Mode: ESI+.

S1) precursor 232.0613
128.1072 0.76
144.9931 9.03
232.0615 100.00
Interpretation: [M+Na]+ of C7H15NO4S; probably 3[N-Morpholino]propane sulfonic acid, O=S(=O)(O)CCCN1CCOCC1 or a near isomer.
Ranked candidates for C7H15NO4S [M+Na]+: 3[N-Morpholino]propane sulfonic acid, O=S(=O)(O)CCCN1CCOCC1, p=0.32; other, p=0.68
Annotated peaks: 232.0615 C7H15NNaO4S+ (precursor); 144.9931 C3H6NaO3S+ (loss of C4H9NO); 128.1072 C7H14NO+

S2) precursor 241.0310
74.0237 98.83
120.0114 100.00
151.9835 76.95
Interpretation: [M+H]+ of C6H12N2O4S2: Cystine, NC(CSSCC(N)C(=O)O)C(=O)O.
Ranked candidates for C6H12N2O4S2 [M+H]+: Cystine, NC(CSSCC(N)C(=O)O)C(=O)O, p=0.93; other, p=0.07
Annotated peaks: 151.9835 C3H6NO2S2+ (loss of C3H7NO2); 120.0114 C3H6NO2S+; 74.0237 C2H4NO2+

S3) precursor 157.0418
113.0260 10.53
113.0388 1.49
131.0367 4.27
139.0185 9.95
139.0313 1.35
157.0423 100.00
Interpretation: Mass differences fit H2O to 139.0313. Low-mass fragments fit 113.0388 C9H5+.

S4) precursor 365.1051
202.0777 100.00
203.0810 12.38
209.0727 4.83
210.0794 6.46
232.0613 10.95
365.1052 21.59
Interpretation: Composition C12H22NaO11+; not identified further. A better scan would help confirm this. Some main peaks are unassigned, so the spectrum may be mixed.

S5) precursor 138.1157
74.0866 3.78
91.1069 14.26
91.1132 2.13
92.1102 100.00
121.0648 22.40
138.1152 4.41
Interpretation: Mass differences fit CH2O2 to 92.1102.

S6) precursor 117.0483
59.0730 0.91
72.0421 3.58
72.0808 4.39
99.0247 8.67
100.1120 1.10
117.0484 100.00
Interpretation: No annotation.

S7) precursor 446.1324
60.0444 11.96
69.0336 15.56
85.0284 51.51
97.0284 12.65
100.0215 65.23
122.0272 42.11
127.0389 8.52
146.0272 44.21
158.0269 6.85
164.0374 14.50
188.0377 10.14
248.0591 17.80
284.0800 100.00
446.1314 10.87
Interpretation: Mass differences fit C6H10O5 to 284.0800, C12H20O10 to 122.0272. Low-mass fragments fit 127.0389 C6H7O3+, 97.0284 C5H5O2+, 85.0284 C4H5O2+, 69.0336 C4H5O+, 60.0444 C2H6NO+. Candidate ion formulas, none certain: C15H28NO12S+, score 0.38.

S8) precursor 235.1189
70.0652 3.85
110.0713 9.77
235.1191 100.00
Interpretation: [M+H]+ of C11H14N4O2, probably Cyclo(his-pro), O=C1C(Cc2cnc[nH]2)N=C(O)C2CCCN12.
Ranked candidates: Cyclo(his-pro), O=C1C(Cc2cnc[nH]2)N=C(O)C2CCCN12 as [M+H]+, p=0.88; Pro-His, O=C(O)C(Cc1cnc[nH]1)NC(=O)C1CCCN1 as [M+H-H2O]+, p=0.05; other, p=0.07
Annotated peaks: 235.1191 C11H15N4O2+ (precursor); 110.0713 C5H8N3+ histidine immonium; 70.0652 C4H8N+ pyrrolinium (proline/pyrrolidine immonium)
